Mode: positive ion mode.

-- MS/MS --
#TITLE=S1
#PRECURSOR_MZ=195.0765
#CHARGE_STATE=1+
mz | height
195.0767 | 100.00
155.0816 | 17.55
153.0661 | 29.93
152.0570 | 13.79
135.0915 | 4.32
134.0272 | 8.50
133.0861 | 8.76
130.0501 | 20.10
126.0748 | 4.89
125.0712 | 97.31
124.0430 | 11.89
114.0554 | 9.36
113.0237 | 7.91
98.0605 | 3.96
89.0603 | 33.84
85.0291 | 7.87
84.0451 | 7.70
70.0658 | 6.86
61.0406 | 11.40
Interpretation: Likely formula C9H10N2O3 ([M+H]+, ion C9H11N2O3+). Estimated probability 0.86. tR 1.8 min.
Peak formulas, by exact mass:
- 195.0767: precursor
- 153.0661: C7H9N2O2+ (C2H2O lost)
- 130.0501: C5H8NO3+ (C4H3N lost)
- 125.0712: C6H9N2O+ (C3H2O2 lost)
- 114.0554: C5H8NO2+ (C4H3NO lost)
- 113.0237: C5H5O3+ (C4H6N2 lost)
- 98.0605: C5H8NO+ (C4H3NO2 lost)
- 85.0291: C4H5O2+ (C5H6N2O lost)
- 84.0451: C4H6NO+ (C5H5NO2 lost)
- 70.0658: C4H8N+ (C5H3NO3 lost)

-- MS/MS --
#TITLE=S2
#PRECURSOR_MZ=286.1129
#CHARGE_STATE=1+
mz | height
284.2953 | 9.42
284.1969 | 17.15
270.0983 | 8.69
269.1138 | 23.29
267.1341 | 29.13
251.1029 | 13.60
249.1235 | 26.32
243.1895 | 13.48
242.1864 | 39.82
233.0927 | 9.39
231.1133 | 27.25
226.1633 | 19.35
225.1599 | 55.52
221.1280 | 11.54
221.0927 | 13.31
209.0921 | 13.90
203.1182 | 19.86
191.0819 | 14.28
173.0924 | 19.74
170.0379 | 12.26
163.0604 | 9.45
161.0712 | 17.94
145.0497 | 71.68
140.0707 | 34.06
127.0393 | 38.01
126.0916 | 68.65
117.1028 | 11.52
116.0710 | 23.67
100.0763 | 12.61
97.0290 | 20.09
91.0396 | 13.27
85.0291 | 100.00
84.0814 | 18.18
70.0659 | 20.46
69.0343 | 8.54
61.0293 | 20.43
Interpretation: Fragments with one fitting formula: 173.0924 C7H13N2O3+, 163.0604 C6H11O5+, 145.0497 C6H9O4+, 127.0393 C6H7O3+, 126.0916 C7H12NO+, 116.0710 C5H10NO2+, 100.0763 C5H10NO+, 97.0290 C5H5O2+, 91.0396 C3H7O3+, 85.0291 C4H5O2+, 84.0814 C5H10N+. tR 1.8 min.

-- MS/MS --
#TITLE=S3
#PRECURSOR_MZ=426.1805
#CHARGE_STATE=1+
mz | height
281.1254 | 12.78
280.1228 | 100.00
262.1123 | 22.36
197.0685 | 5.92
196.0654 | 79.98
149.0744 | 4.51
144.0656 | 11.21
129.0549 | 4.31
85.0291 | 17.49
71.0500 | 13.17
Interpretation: Likely formula C18H27N5O5S ([M+H]+, ion C18H28N5O5S+). Estimated probability 0.82. tR 1.8 min.
Peak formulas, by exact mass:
- 280.1228: C12H18N5OS+ (C6H10O4 lost)
- 196.0654: C7H10N5S+
- 149.0744: C5H13N2OS+
- 144.0656: C6H10NO3+
- 129.0549: C6H9O3+
- 85.0291: C4H5O2+
- 71.0500: C4H7O+

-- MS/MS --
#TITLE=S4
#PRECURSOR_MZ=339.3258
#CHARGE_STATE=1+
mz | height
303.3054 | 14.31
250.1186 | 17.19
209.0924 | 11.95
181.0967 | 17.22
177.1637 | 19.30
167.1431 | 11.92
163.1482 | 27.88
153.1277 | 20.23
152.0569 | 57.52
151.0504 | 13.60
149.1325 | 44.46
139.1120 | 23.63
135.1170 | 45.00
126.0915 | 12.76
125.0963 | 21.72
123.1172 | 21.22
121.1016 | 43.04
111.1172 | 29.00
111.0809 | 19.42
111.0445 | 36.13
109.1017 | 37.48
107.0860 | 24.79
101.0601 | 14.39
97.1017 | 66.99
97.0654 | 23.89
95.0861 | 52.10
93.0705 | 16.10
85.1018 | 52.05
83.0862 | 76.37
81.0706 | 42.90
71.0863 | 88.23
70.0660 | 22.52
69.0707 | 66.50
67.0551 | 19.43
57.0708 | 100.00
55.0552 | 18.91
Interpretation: Precursor loses 2 H2O to 303.3054. Fragments with one fitting formula: 167.1431 C11H19O+, 153.1277 C10H17O+, 139.1120 C9H15O+, 135.1170 C10H15+, 126.0915 C7H12NO+, 125.0963 C8H13O+, 123.1172 C9H15+, 121.1016 C9H13+, 111.1172 C8H15+, 111.0809 C7H11O+, 111.0445 C6H7O2+, 109.1017 C8H13+, 107.0860 C8H11+, 101.0601 C5H9O2+, 97.1017 C7H13+, 97.0654 C6H9O+, 95.0861 C7H11+, 93.0705 C7H9+, 85.1018 C6H13+, 81.0706 C6H9+. tR 1.8 min.

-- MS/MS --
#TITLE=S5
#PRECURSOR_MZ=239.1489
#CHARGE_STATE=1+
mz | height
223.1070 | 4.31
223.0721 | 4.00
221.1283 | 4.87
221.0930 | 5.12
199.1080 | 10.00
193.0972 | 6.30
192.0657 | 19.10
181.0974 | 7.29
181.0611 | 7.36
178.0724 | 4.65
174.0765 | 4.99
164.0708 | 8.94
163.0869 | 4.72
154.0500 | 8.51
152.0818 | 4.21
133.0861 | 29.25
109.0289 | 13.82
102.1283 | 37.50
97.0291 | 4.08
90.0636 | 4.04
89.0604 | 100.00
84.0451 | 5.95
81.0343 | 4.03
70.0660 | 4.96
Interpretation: Likely formula C10H22O6 ([M+H]+, ion C10H23O6+). Estimated probability 0.83. tR 1.8 min.
Chance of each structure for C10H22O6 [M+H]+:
- 0.35 pentaethylene glycol, OCCOCCOCCOCCOCCO
- 0.65 not listed
Peak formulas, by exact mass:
- 133.0861: C6H13O3+ (C4H10O3 lost)
- 109.0289: C6H5O2+ (C4H18O4 lost)
- 97.0291: C5H5O2+ (C5H18O4 lost)
- 89.0604: C4H9O2+ (C6H14O4 lost)
- 81.0343: C5H5O+ (C5H18O5 lost)

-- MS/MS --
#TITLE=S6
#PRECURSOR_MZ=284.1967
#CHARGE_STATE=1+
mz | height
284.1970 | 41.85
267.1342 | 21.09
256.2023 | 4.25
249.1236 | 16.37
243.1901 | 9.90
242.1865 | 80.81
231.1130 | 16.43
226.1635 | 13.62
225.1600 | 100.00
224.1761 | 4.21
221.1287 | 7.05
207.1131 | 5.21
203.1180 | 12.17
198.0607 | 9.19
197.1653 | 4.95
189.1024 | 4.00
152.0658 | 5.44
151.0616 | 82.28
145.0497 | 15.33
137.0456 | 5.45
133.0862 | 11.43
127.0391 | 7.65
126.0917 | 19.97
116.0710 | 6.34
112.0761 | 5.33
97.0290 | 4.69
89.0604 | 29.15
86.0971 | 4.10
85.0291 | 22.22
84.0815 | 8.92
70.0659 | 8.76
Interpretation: Ion formula probably C14H26N3O3+. This spectrum alone may not be enough to confirm it. Estimated probability 0.73. tR 1.8 min.
Peak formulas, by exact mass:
- 284.1970: precursor
- 256.2023: C13H26N3O2+ (CO lost)
- 242.1865: C12H24N3O2+ (C2H2O lost)
- 225.1600: C12H21N2O2+ (C2H5NO lost)
- 224.1761: C12H22N3O+ (C2H4O2 lost)
- 221.1287: C12H17N2O2+ (C2H9NO lost)
- 207.1131: C11H15N2O2+ (C3H11NO lost)
- 203.1180: C12H15N2O+ (C2H11NO2 lost)
- 197.1653: C11H21N2O+ (C3H5NO2 lost)
- 189.1024: C11H13N2O+ (C3H13NO2 lost)
- 127.0391: C6H7O3+ (C8H19N3 lost)
- 126.0917: C7H12NO+ (C7H14N2O2 lost)
- 116.0710: C5H10NO2+ (C9H16N2O lost)
- 112.0761: C6H10NO+ (C8H16N2O2 lost)
- 97.0290: C5H5O2+ (C9H21N3O lost)
- 86.0971: C5H12N+ (C9H14N2O3 lost)
- 85.0291: C4H5O2+ (C10H21N3O lost)
- 84.0815: C5H10N+
- 70.0659: C4H8N+

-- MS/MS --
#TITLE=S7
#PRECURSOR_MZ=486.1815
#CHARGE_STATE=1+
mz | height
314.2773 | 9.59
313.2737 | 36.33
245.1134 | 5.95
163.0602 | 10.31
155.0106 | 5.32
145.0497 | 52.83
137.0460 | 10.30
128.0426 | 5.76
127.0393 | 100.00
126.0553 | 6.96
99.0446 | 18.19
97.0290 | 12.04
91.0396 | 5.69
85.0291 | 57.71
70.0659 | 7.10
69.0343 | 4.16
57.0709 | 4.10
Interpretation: Likely formula C18H28O14 ([M+NH4]+, ion C18H32NO14+). Estimated probability 0.82. tR 1.8 min.
Peak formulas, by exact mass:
- 163.0602: C6H11O5+
- 145.0497: C6H9O4+
- 127.0393: C6H7O3+
- 99.0446: C5H7O2+
- 97.0290: C5H5O2+
- 91.0396: C3H7O3+
- 85.0291: C4H5O2+
- 69.0343: C4H5O+
- 57.0709: C4H9+

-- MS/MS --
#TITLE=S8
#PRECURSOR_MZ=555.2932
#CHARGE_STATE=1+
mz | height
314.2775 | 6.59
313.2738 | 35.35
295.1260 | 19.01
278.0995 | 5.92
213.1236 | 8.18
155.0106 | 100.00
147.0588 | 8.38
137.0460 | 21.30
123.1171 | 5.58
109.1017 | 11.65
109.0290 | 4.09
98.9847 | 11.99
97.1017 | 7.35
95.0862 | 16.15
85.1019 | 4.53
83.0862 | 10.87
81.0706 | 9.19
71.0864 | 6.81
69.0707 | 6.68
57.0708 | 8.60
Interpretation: Likely the lipid LPI 16:0 (C25H49O12P, [M+H-H2O]+). Estimated probability 0.79. tR 1.8 min.
Peak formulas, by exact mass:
- 313.2738: C19H37O3+
- 155.0106: C3H8O5P+
- 123.1171: C9H15+
- 109.1017: C8H13+
- 109.0290: C6H5O2+
- 98.9847: H4O4P+
- 97.1017: C7H13+
- 95.0862: C7H11+
- 85.1019: C6H13+
- 83.0862: C6H11+
- 81.0706: C6H9+
- 71.0864: C5H11+
- 69.0707: C5H9+
- 57.0708: C4H9+

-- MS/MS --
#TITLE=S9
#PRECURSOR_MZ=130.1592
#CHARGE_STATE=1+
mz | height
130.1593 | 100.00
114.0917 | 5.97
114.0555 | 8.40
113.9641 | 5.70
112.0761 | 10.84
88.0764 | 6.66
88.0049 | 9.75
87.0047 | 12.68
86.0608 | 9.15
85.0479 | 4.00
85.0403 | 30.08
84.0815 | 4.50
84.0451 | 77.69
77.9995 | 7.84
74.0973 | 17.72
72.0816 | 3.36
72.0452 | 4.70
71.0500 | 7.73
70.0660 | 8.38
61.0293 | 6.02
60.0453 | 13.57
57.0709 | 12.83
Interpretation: Composition C8H20N+; not identified further. May be an in-source fragment. tR 1.9 min.

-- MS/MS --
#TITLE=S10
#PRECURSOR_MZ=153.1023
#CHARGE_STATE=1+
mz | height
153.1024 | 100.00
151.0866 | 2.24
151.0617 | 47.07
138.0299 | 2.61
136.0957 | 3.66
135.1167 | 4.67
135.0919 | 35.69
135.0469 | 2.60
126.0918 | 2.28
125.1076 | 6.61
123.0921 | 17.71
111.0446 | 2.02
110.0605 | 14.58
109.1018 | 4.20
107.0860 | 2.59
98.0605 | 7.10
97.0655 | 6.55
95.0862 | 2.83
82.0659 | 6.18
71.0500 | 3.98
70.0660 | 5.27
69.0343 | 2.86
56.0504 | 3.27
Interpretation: Likely formula C8H12N2O ([M+H]+, ion C8H13N2O+). Estimated probability 0.84. tR 1.9 min.
Peak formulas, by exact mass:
- 153.1024: precursor
- 135.0919: C8H11N2+ (H2O lost)
- 126.0918: C7H12NO+ (HCN lost)
- 125.1076: C7H13N2+ (CO lost)
- 123.0921: C7H11N2+ (CH2O lost)
- 110.0605: C6H8NO+ (C2H5N lost)
- 98.0605: C5H8NO+ (C3H5N lost)
- 97.0655: C6H9O+ (C2H4N2 lost)
- 95.0862: C7H11+ (CH2N2O lost)
- 82.0659: C5H8N+ (C3H5NO lost)
- 71.0500: C4H7O+ (C4H6N2 lost)
- 70.0660: C4H8N+ (C4H5NO lost)
- 69.0343: C4H5O+ (C4H8N2 lost)
- 56.0504: C3H6N+ (C5H7NO lost)

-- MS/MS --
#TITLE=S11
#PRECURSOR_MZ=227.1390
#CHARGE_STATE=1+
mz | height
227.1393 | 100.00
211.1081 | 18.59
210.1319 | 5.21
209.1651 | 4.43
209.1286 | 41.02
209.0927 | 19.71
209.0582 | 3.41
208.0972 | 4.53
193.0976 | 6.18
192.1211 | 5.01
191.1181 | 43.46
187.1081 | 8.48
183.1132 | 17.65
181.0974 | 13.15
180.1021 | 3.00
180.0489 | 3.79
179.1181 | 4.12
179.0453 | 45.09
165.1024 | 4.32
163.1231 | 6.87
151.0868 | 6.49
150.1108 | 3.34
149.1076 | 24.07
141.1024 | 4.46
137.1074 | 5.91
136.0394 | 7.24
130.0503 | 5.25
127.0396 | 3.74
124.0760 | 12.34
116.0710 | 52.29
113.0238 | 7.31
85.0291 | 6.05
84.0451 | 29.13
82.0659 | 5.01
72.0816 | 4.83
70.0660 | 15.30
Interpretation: Likely formula C11H18N2O3 ([M+H]+, ion C11H19N2O3+). Estimated probability 0.83. tR 1.9 min.
Peak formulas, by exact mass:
- 227.1393: precursor
- 211.1081: C10H15N2O3+ (CH4 lost)
- 209.1286: C11H17N2O2+ (H2O lost)
- 193.0976: C10H13N2O2+ (CH6O lost)
- 191.1181: C11H15N2O+ (2 H2O lost)
- 187.1081: C8H15N2O3+ (C3H4 lost)
- 183.1132: C9H15N2O2+ (C2H4O lost)
- 181.0974: C9H13N2O2+ (C2H6O lost)
- 180.1021: C10H14NO2+ (CH5NO lost)
- 179.1181: C10H15N2O+ (CH4O2 lost)
- 165.1024: C9H13N2O+ (C2H6O2 lost)
- 163.1231: C10H15N2+ (CH2O2 + H2O lost)
- 151.0868: C8H11N2O+ (C3H8O2 lost)
- 149.1076: C9H13N2+ (C2H6O3 lost)
- 141.1024: C7H13N2O+ (C4H6O2 lost)
- 137.1074: C8H13N2+ (C3H6O3 lost)
- 130.0503: C5H8NO3+ (C6H11N lost)
- 127.0396: C6H7O3+ (C5H12N2 lost)
- 124.0760: C7H10NO+ (C4H9NO2 lost)
- 116.0710: C5H10NO2+ (C6H9NO lost)
- 113.0238: C5H5O3+ (C6H14N2 lost)
- 85.0291: C4H5O2+ (C7H14N2O lost)
- 84.0451: C4H6NO+ (C7H13NO2 lost)
- 82.0659: C5H8N+ (C6H11NO3 lost)
- 72.0816: C4H10N+ (C7H9NO3 lost)
- 70.0660: C4H8N+ (C7H11NO3 lost)

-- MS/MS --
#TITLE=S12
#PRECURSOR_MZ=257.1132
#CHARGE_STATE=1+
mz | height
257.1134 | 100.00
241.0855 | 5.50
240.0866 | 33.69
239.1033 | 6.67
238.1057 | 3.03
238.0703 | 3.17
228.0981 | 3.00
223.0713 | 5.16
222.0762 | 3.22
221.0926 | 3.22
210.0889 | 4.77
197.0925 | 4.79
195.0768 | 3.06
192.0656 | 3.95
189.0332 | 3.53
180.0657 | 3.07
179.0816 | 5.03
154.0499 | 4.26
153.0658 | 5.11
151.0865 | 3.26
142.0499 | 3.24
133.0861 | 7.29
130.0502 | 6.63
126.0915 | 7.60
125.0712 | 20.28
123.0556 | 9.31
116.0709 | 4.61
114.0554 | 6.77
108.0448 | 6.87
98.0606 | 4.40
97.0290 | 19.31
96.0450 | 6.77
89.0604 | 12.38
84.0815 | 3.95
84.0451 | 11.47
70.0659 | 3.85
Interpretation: Likely formula C11H16N2O5 ([M+H]+, ion C11H17N2O5+). Estimated probability 0.82. tR 1.9 min.
Chance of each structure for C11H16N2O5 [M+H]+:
- 0.38 1-(beta-Ribofuranosyl)-1,4-dihydronicotinamide, NC(=O)C1=CN(C2OC(CO)C(O)C2O)C=CC1
- 0.03 NC(=O)C1=CN(C2(O)COC(CO)C2O)C=CC1
- 0.59 not listed
Peak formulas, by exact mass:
- 257.1134: precursor
- 240.0866: C11H14NO5+ (NH3 lost)
- 239.1033: C11H15N2O4+ (H2O lost)
- 223.0713: C10H11N2O4+ (CH6O lost)
- 222.0762: C11H12NO4+ (H2O + NH3 lost)
- 221.0926: C11H13N2O3+ (2 H2O lost)
- 197.0925: C9H13N2O3+ (C2H4O2 lost)
- 195.0768: C9H11N2O3+ (C2H6O2 lost)
- 192.0656: C10H10NO3+ (CH7NO2 lost)
- 180.0657: C9H10NO3+ (C2H7NO2 lost)
- 179.0816: C9H11N2O2+ (C2H6O3 lost)
- 154.0499: C7H8NO3+ (C4H9NO2 lost)
- 153.0658: C7H9N2O2+ (C4H8O3 lost)
- 151.0865: C8H11N2O+ (C3H6O4 lost)
- 142.0499: C6H8NO3+ (C5H9NO2 lost)
- 133.0861: C6H13O3+ (C5H4N2O2 lost)
- 130.0502: C5H8NO3+ (C6H9NO2 lost)
- 126.0915: C7H12NO+ (C4H5NO4 lost)
- 125.0712: C6H9N2O+ (C5H8O4 lost)
- 123.0556: C6H7N2O+ (C5H10O4 lost)
- 116.0709: C5H10NO2+ (C6H7NO3 lost)
- 114.0554: C5H8NO2+ (C6H9NO3 lost)
- 108.0448: C6H6NO+ (C5H11NO4 lost)
- 98.0606: C5H8NO+ (C6H9NO4 lost)
- 97.0290: C5H5O2+ (C6H12N2O3 lost)
- 96.0450: C5H6NO+ (C6H11NO4 lost)
- 89.0604: C4H9O2+ (C7H8N2O3 lost)
- 84.0815: C5H10N+ (C6H7NO5 lost)
- 84.0451: C4H6NO+ (C7H11NO4 lost)
- 70.0659: C4H8N+ (C7H9NO5 lost)

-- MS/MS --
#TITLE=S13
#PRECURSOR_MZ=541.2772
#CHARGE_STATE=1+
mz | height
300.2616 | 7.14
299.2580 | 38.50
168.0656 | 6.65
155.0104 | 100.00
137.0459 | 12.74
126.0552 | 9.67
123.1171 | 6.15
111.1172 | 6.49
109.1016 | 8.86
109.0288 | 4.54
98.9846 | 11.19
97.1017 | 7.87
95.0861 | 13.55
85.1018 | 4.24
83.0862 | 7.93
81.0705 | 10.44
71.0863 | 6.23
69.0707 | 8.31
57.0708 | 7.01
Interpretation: Tentatively the lipid LPI 15:0 (C24H47O12P, [M+H-H2O]+). Estimated probability 0.66. tR 1.9 min.
Peak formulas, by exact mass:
- 299.2580: C18H35O3+
- 155.0104: C3H8O5P+
- 123.1171: C9H15+
- 111.1172: C8H15+
- 109.1016: C8H13+
- 109.0288: C6H5O2+
- 98.9846: H4O4P+
- 97.1017: C7H13+
- 95.0861: C7H11+
- 85.1018: C6H13+
- 83.0862: C6H11+
- 81.0705: C6H9+
- 71.0863: C5H11+
- 69.0707: C5H9+
- 57.0708: C4H9+

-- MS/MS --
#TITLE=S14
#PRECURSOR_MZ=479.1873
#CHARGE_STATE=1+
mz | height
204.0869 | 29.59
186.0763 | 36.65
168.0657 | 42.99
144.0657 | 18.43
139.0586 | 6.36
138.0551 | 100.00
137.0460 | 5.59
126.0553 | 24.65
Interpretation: Likely (NAG)(NAM)-None, CC(=O)NC1C(OC2C(CO)OC(O)C(NC(C)=O)C2OC(C)C(=O)O)OC(CO)C(O)C1O or a close isomer (C19H32N2O13, [M+H-H2O]+). Likely class: Organooxygen compounds. Estimated probability 0.81. tR 1.9 min.
Chance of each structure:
- 0.48 (NAG)(NAM)-None, CC(=O)NC1C(OC2C(CO)OC(O)C(NC(C)=O)C2OC(C)C(=O)O)OC(CO)C(O)C1O as [M+H-H2O]+
- 0.07 (NAG)(anNAM)-None, CC(=O)NC1C(OC2C3COC(O3)C(NC(C)=O)C2OC(C)C(=O)O)OC(CO)C(O)C1O as [M+H]+
- 0.07 beta-MurNAc-(1->4)-GlcpNAc, CC(=O)NC1C(O)OC(CO)C(OC2OC(CO)C(O)C(OC(C)C(=O)O)C2NC(C)=O)C1O as [M+H-H2O]+
- 0.03 CC(=O)NC1C(OC(=O)C(C)OC2C(O)C(CO)OC(O)C2NC(C)=O)OC(CO)C(O)C1O as [M+H-H2O]+
- 0.35 not listed
Peak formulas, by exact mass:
- 204.0869: C8H14NO5+
- 186.0763: C8H12NO4+
- 168.0657: C8H10NO3+
- 144.0657: C6H10NO3+
- 138.0551: C7H8NO2+
- 126.0553: C6H8NO2+

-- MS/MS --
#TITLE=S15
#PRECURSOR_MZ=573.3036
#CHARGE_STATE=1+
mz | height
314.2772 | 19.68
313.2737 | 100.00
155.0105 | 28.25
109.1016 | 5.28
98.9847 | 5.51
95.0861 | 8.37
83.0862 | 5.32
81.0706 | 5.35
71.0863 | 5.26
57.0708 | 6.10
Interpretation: Likely the lipid LPI 16:0 (C25H49O12P, [M+H]+). Estimated probability 0.87. tR 1.9 min.
Peak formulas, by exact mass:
- 313.2737: C19H37O3+
- 155.0105: C3H8O5P+
- 109.1016: C8H13+
- 98.9847: H4O4P+
- 95.0861: C7H11+
- 83.0862: C6H11+
- 81.0706: C6H9+
- 71.0863: C5H11+
- 57.0708: C4H9+

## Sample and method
Source: Streptomyces nojiriensis
Mass spectrometer: Q Exactive HF
Preparation in this study: Culture extract analysed by LC-MS/MS on a Q Exactive HF; HPLC with UV detection at 310 and 420 nm; molecular networking on GNPS.
Material: culture extract
Genotype: wild type
Genome: CP071139
Strain: JCM 3382
Data set: LC-MS/MS analaysis of Streptomyces nojiriensis JCM 3382 for secondary metabolite screening
